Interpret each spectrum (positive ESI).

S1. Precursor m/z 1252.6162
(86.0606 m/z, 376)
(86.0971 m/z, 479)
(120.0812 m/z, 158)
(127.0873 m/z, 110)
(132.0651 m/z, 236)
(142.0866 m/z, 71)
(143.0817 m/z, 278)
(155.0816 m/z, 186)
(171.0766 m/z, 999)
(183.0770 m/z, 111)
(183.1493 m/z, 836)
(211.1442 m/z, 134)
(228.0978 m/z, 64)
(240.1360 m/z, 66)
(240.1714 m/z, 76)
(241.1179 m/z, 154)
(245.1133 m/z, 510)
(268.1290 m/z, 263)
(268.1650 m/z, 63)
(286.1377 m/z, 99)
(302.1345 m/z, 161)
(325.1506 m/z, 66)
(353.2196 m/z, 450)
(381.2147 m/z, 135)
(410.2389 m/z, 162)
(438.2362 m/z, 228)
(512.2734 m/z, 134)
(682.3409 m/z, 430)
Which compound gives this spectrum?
By mass alone: 171.0766 C7H11N2O3+, 155.0816 C7H11N2O2+, 143.0817 C6H11N2O2+, 142.0866 C7H12NO2+, 132.0651 C5H10NO3+, 127.0873 C6H11N2O+, 120.0812 C8H10N+, 86.0971 C5H12N+, 86.0606 C4H8NO+. Often a marker: 120.0812 (phenylalanine immonium), 86.0971 (leucine or isoleucine immonium); isomers are possible. No confident formula. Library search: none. Observed at 215 s.

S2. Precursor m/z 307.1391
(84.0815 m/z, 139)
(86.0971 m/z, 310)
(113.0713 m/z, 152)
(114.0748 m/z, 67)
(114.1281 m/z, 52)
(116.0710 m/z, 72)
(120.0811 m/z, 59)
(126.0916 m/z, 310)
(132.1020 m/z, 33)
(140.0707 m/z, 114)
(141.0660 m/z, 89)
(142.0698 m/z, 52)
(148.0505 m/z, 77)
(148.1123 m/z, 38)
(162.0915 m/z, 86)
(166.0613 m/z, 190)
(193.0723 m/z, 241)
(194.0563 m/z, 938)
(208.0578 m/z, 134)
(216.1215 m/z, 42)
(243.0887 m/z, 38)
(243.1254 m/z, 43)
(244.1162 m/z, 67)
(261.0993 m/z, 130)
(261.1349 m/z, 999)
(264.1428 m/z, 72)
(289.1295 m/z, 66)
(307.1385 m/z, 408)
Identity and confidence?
By mass alone: 141.0660 C6H9N2O2+, 140.0707 C7H10NO2+, 126.0916 C7H12NO+, 120.0811 C8H10N+, 116.0710 C5H10NO2+, 114.1281 C7H16N+, 113.0713 C5H9N2O+, 86.0971 C5H12N+, 84.0815 C5H10N+. Often a marker: 86.0971 (leucine or isoleucine immonium); isomers are possible. No confident formula. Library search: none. Observed at 217 s.

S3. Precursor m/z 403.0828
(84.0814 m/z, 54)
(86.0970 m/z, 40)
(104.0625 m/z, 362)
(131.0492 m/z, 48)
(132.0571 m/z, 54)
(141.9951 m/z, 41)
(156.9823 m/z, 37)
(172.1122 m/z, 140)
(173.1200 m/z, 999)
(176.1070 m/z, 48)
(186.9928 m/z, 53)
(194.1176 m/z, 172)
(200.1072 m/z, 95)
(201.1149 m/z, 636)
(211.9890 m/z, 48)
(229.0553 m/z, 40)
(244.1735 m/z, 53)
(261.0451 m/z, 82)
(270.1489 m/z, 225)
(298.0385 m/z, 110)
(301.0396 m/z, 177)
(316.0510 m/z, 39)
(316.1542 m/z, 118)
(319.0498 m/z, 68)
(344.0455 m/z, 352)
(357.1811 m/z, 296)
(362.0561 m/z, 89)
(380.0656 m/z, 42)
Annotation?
By mass alone: 172.1122 C12H14N+, 84.0814 C5H10N+. No confident formula. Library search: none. Observed at 219 s.

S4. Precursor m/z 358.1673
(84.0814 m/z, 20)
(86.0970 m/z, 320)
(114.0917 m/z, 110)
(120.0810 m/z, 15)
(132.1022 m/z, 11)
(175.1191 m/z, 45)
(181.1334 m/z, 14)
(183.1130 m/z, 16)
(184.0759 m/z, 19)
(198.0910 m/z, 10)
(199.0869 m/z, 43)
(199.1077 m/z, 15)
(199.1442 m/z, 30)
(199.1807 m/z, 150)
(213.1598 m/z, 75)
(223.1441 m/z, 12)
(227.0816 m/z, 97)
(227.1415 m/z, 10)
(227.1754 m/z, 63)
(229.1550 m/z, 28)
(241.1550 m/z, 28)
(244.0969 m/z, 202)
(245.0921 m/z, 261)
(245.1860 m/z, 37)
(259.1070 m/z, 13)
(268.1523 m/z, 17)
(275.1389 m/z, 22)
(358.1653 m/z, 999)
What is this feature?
By mass alone: 114.0917 C6H12NO+, 86.0970 C5H12N+, 84.0814 C5H10N+. No confident formula. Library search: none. Observed at 220 s.

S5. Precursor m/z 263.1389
(84.0813 m/z, 28) C5H10N+
(86.0971 m/z, 69) C5H12N+
(91.0547 m/z, 33) C7H7+
(98.0605 m/z, 22) C5H8NO+
(100.0765 m/z, 16) C5H10NO+
(107.0495 m/z, 47) C7H7O+
(116.0709 m/z, 78) C5H10NO2+
(119.0495 m/z, 17) C8H7O+
(120.0561 m/z, 26)
(120.0810 m/z, 233) C8H10N+
(136.0759 m/z, 261) C8H10NO+
(152.1069 m/z, 16) C9H14NO+
(157.0972 m/z, 25) C7H13N2O2+
(164.0456 m/z, 23)
(164.0701 m/z, 39) C9H10NO2+ loss of C5H9NO
(166.0865 m/z, 57) C9H12NO2+ loss of C5H7NO
(190.1226 m/z, 48) C12H16NO+ loss of C2H3NO2
(199.0971 m/z, 19)
(213.0698 m/z, 25)
(215.0648 m/z, 16)
(217.1081 m/z, 74)
(217.1332 m/z, 53) C13H17N2O+ loss of CH2O2
(218.1178 m/z, 21) C13H16NO2+ loss of CH3NO
(222.1102 m/z, 389)
(235.1442 m/z, 61) C13H19N2O2+ loss of CO
(245.0954 m/z, 29)
(245.1286 m/z, 103) C14H17N2O2+ loss of H2O
(263.1392 m/z, 999) C14H19N2O3+ precursor
What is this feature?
Composition C14H19N2O3+; not identified further. Class: Carboxylic acids and derivatives. Observed at 222 s.

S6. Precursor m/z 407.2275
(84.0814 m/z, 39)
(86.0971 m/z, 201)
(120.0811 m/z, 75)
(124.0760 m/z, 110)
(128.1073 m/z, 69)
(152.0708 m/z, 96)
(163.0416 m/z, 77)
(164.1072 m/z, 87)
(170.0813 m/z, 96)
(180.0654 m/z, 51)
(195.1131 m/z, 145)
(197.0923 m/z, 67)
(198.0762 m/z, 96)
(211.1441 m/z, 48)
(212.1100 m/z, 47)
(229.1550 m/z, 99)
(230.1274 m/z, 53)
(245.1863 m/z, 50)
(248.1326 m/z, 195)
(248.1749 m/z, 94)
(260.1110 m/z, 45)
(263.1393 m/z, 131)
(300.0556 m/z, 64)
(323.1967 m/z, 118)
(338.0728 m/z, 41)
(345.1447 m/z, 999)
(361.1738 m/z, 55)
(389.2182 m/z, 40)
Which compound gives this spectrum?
By mass alone: 170.0813 C8H12NO3+, 164.1072 C10H14NO+, 152.0708 C8H10NO2+, 128.1073 C7H14NO+, 124.0760 C7H10NO+, 120.0811 C8H10N+, 86.0971 C5H12N+. Often a marker: 86.0971 (leucine or isoleucine immonium); isomers are possible. No confident formula. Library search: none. Observed at 222 s.

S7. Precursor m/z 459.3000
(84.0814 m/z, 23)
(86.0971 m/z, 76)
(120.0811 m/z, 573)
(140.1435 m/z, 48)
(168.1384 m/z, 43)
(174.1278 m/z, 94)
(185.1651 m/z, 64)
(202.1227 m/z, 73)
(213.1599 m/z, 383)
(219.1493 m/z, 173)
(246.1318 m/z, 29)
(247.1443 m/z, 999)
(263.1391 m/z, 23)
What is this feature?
By mass alone: 174.1278 C12H16N+, 120.0811 C8H10N+, 86.0971 C5H12N+. Often a marker: 120.0811 (phenylalanine immonium); isomers are possible. Tentative formulas, best first: C22H43N4O4S+ (95% of fragment height). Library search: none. Observed at 223 s.

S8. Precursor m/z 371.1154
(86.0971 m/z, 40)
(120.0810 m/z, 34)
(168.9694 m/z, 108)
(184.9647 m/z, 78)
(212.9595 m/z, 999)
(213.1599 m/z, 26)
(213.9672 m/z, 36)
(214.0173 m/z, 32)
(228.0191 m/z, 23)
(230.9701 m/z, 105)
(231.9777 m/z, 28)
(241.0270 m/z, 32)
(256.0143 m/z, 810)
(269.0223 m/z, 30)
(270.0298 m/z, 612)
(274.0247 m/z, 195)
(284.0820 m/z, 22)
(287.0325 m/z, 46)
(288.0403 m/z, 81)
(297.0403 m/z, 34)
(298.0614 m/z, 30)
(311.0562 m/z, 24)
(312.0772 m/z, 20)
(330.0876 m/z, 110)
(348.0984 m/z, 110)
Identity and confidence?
Reads as iron adduct ion (FeC16H27O6+). Observed at 224 s.

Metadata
Source: Alteromonas
Instrument: Q Exactive
Extract: PPL SPE, not acidified
Medium: iron-supplemented medium
Method: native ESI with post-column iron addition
Genotype: wild type
Dataset: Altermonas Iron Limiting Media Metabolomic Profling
